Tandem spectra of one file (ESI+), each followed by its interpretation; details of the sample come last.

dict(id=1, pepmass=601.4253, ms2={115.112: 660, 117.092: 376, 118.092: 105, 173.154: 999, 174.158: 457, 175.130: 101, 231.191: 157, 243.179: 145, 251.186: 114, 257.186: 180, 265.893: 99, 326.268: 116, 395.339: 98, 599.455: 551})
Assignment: Fragments with one fitting formula: 173.154 C10H21O2+, 117.092 C6H13O2+. No confident formula. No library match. RT 524 s.

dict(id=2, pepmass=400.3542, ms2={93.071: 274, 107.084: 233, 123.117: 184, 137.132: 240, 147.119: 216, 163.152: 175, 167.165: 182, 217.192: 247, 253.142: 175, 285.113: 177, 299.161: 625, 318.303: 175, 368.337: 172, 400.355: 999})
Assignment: Ion formula probably C27H46NO+. This scan alone may not settle the call. RT 526 s.

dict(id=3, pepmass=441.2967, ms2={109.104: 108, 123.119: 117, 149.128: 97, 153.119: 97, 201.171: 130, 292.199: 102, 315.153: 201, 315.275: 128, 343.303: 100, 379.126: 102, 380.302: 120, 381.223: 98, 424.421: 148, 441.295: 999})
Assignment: Ion formula C26H42NaO4+; adduct and structure open. This ion alone may not settle the call. RT 527 s.

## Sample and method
Organism or sample type: Homo sapiens
Acquired on: maXis
Preparation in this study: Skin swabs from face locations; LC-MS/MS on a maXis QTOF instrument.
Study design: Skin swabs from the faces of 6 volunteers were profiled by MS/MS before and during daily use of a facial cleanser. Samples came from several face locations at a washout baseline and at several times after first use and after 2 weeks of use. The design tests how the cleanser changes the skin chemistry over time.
This injection: material: facial skin swab; time: day 14, 84 hours after use; treatment: Colgate facial cleanser
Data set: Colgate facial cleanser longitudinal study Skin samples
